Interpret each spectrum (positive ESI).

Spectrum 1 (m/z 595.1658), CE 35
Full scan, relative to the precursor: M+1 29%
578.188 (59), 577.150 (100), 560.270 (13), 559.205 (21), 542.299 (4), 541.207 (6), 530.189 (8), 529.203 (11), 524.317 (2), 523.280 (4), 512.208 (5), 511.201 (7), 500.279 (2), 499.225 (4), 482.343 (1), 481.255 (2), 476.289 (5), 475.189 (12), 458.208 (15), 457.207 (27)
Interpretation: Tentative composition C27H31O15+. Much of the strong signal is not assigned to this ion. Elutes at 36.5 min.

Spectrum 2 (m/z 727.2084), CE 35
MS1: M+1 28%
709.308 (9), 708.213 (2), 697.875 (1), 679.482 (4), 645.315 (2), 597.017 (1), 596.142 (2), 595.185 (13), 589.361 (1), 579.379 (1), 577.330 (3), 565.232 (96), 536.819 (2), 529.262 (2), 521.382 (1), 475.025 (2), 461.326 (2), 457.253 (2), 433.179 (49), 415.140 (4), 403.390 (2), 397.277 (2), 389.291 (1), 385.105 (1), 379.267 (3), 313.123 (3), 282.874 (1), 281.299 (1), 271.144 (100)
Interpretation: Candidate ion formulas, none certain: C24H43N2O21S+ (score 0.23, explains 76%). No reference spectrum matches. Elutes at 36.5 min.

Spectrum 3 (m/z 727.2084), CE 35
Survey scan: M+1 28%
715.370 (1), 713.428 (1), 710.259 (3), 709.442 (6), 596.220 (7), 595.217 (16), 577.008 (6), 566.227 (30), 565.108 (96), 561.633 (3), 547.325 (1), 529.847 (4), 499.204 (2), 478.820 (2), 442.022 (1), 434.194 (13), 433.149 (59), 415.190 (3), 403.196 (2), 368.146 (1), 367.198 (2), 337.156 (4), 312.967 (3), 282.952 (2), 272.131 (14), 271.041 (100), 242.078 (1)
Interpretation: Candidate ion formulas, none certain: C24H43N2O21S+ (score 0.16, explains 83%). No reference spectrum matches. Elutes at 36.5 min.

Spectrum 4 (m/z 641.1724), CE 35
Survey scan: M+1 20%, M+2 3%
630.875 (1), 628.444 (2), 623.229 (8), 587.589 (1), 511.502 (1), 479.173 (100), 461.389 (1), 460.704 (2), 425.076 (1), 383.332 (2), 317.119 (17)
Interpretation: Tentative composition C28H33O17+. A better scan would help confirm this. Elutes at 36.8 min.

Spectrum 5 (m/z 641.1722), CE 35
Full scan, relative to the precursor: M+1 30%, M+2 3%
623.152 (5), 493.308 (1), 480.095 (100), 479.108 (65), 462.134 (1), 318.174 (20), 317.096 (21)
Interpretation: Tentative composition C28H33O17+. A better scan would help confirm this. Much of the strong signal is not assigned to this ion. Elutes at 36.3 min.

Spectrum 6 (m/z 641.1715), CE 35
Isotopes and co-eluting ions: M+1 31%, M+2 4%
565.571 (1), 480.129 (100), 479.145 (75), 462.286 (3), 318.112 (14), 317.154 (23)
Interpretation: Tentative composition C28H33O17+. A better scan would help confirm this. Elutes at 36.3 min.

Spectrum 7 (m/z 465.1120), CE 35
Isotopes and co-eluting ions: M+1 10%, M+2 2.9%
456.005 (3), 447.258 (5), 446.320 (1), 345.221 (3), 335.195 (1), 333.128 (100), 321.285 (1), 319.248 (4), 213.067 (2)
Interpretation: Candidate ion formulas, none certain: C18H22N2NaO11+ (score 0.28, explains 51%). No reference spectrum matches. Elutes at 36.8 min.

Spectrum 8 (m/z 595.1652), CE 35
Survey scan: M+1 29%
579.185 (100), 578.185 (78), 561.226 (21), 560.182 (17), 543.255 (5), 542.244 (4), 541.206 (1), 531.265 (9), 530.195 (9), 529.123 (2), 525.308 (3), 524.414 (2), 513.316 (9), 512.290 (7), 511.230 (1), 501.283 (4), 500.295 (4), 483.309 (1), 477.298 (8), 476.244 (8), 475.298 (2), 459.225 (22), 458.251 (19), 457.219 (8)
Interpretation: Tentative composition C27H31O15+. Much of the strong signal is not assigned to this ion. Elutes at 36.6 min.

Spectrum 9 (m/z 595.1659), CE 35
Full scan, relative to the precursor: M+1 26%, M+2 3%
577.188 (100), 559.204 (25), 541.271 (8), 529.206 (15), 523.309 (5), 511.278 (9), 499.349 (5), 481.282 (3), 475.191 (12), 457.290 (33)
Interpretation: Tentative composition C27H31O15+. Much of the strong signal is not assigned to this ion. Elutes at 36.5 min.

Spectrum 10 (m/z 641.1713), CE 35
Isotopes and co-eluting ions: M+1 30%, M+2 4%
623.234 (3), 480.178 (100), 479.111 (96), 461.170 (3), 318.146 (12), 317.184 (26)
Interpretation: Tentative composition C28H33O17+. A better scan would help confirm this. Much of the strong signal is not assigned to this ion. Elutes at 36.4 min.

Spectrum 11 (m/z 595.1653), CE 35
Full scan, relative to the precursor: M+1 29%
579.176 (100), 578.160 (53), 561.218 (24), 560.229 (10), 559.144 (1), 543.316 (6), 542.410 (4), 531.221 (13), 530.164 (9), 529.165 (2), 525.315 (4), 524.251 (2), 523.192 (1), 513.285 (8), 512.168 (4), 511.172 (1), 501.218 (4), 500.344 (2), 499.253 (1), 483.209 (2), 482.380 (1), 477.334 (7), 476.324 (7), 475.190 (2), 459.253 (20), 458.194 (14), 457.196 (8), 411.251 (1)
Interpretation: Tentative composition C27H31O15+. Elutes at 36.6 min.

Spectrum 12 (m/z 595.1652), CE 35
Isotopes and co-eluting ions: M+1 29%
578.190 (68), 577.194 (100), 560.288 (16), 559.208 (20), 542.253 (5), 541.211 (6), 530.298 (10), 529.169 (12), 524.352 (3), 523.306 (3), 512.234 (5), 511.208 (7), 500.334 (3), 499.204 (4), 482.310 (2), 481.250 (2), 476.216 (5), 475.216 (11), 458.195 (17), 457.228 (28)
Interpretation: Tentative composition C27H31O15+. Much of the strong signal is not assigned to this ion. Elutes at 36.6 min.

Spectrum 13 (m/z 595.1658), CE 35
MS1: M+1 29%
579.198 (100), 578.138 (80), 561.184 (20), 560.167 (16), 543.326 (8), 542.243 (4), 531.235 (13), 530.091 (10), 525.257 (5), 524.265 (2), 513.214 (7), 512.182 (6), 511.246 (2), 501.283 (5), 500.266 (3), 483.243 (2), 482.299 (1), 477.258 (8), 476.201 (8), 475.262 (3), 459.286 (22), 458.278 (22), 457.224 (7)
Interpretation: Tentative composition C27H31O15+. A better scan would help confirm this. Much of the strong signal is not assigned to this ion. Elutes at 36.5 min.

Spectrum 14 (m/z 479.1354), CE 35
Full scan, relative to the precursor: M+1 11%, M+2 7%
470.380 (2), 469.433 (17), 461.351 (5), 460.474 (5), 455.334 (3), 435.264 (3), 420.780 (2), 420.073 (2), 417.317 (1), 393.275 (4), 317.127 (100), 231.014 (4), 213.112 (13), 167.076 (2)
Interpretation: Candidate ion formulas, none certain: C22H24N4NaO5S+ (score 0.09, explains 47%). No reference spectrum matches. Elutes at 36.4 min.

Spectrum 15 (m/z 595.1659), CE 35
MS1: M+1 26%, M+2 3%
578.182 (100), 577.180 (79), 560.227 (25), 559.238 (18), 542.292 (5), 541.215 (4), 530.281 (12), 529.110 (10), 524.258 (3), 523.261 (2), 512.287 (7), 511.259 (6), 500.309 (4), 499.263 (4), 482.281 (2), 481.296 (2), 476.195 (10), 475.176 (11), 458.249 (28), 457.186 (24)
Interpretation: Tentative composition C27H31O15+. A better scan would help confirm this. Much of the strong signal is not assigned to this ion. Elutes at 36.5 min.

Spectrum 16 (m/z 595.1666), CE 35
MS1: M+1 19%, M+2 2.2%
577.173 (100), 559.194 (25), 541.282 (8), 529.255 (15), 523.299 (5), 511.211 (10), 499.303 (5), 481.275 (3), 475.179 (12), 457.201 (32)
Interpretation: Tentative composition C27H31O15+. A better scan would help confirm this. Much of the strong signal is not assigned to this ion. Elutes at 36.4 min.

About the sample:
Listed for the study as a whole: Petroselinum crispum, blank sample
Mass spectrometer: LTQ-FT (Thermo Fisher Scientific)
Sample: tissue: root; cultivar: Paramount; treatment: cultivation shelf grown, 15N labeled; organism: Petroselinum crispum
Title: LC-MS analysis of parsley
